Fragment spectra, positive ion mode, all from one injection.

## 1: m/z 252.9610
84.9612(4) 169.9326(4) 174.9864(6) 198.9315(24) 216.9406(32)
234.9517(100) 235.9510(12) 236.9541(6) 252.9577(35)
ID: Reads as inorganic or metal-containing ion. Estimated probability 0.80. Retention time: 3.0 min.

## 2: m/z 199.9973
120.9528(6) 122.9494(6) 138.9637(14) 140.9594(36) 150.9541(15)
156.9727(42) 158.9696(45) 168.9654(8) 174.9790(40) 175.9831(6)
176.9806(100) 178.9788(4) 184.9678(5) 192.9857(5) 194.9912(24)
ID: Reads as inorganic or metal-containing ion. Estimated probability 0.80. Retention time: 3.2 min.

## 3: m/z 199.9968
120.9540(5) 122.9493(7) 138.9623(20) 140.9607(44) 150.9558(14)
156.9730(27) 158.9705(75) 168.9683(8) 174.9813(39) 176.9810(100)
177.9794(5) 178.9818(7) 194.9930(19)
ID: Reads as inorganic or metal-containing ion. Estimated probability 0.80. Retention time: 3.2 min.

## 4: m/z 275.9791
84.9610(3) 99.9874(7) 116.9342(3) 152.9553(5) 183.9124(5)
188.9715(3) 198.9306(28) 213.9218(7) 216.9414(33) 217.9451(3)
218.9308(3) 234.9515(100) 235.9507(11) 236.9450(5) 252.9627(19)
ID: Reads as inorganic or metal-containing ion. Estimated probability 0.80. Retention time: 3.6 min.

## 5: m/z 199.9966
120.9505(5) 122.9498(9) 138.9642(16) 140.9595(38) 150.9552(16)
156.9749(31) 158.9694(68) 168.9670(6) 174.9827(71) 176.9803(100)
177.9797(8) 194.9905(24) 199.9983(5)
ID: Reads as inorganic or metal-containing ion. Estimated probability 0.80. Retention time: 3.7 min.

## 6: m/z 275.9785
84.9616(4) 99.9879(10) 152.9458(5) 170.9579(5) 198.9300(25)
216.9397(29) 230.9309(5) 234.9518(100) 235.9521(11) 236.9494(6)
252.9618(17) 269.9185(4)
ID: Reads as inorganic or metal-containing ion. Estimated probability 0.80. Retention time: 4.1 min.

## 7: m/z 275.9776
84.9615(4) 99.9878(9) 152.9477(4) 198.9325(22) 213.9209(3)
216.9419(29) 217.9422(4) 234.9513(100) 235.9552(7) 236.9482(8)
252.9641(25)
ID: Reads as inorganic or metal-containing ion. Estimated probability 0.80. Retention time: 4.2 min.

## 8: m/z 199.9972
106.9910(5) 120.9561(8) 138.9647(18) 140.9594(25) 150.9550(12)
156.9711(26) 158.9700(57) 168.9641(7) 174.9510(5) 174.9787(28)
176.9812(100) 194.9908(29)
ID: Reads as inorganic or metal-containing ion. Estimated probability 0.80. Retention time: 4.2 min.

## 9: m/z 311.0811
92.0502(24) [C6H6N+ (*c1ccc(N)cc1)] 93.0555(2) 108.0449(40) [C6H6NO+] 109.0477(2) 110.0602(3)
125.0587(3) 127.0504(4) 141.0539(5) [C7H9O3+ (loss of C5H6N4OS)] 154.0616(11) [C6H8N3O2+ (*Nc1cc(OC)nc(OC)n1)] 155.0688(9)
156.0117(39) [C6H6NO2S+ (*S(=O)(=O)c1ccc(N)cc1)] 156.0773(100) [C6H10N3O2+ (*Nc1cc(OC)nc(OC)n1)] 157.0150(3) 157.0805(6) 173.0586(9)
218.0228(8) [C6H8N3O4S+ (*S(=O)(=O)Nc1cc(OC)nc(OC)n1)] 230.0804(5) 245.1037(11) [C12H13N4O2+ (loss of H2O2S)] 311.0816(17) [C12H15N4O4S+ precursor]
ID: [M+H]+ of C12H14N4O4S, probably Sulfadimethoxine, COc1cc(NS(=O)(=O)c2ccc(N)cc2)nc(OC)n1. Estimated probability 0.79. Retention time: 4.6 min.
Candidates for C12H14N4O4S [M+H]+, with the chance of each: Sulfadimethoxine, COc1cc(NS(=O)(=O)c2ccc(N)cc2)nc(OC)n1 0.79; sulphamoprine, COc1cc(OC)nc(NS(=O)(=O)c2ccc(N)cc2)n1 0.09; Sulfadoxine, COc1ncnc(NS(=O)(=O)c2ccc(N)cc2)c1OC 0.05; something else 0.07

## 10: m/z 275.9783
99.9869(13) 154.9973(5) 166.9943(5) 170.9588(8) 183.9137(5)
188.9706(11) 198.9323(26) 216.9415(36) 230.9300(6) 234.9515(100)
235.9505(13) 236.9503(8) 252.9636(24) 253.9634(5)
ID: Reads as inorganic or metal-containing ion. Estimated probability 0.80. Retention time: 4.7 min.

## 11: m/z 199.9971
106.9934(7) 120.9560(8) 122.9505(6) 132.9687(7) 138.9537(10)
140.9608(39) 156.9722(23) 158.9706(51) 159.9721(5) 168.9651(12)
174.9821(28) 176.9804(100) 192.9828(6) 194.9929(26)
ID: Reads as inorganic or metal-containing ion. Estimated probability 0.80. Retention time: 4.7 min.

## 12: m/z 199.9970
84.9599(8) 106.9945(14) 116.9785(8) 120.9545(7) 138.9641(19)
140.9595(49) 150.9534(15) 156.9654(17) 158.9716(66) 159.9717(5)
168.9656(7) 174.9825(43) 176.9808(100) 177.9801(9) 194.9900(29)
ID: Reads as inorganic or metal-containing ion. Estimated probability 0.80. Retention time: 4.8 min.

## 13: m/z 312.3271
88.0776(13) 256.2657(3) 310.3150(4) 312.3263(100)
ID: The ion is C20H42NO+. This scan alone may not settle the call. Retention time: 9.2 min.

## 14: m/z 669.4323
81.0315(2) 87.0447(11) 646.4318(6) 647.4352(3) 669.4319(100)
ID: Best ion formula, uncertain: C40H61O8+. This scan alone may not settle the call. Retention time: 9.5 min.

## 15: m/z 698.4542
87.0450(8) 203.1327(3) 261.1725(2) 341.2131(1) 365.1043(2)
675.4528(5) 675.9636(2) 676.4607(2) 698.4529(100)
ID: Reads as siloxane background ion. This scan alone may not settle the call. Estimated probability 0.93. Retention time: 9.5 min.

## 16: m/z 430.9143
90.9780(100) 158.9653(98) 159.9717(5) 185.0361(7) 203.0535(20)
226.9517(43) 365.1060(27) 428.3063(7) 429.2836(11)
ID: Reads as salt cluster ion (C6H6O12Na7+). Estimated probability 0.84. Retention time: 10.8 min.

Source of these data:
Sample origin: Mus musculus
MS platform: maXis
Preparation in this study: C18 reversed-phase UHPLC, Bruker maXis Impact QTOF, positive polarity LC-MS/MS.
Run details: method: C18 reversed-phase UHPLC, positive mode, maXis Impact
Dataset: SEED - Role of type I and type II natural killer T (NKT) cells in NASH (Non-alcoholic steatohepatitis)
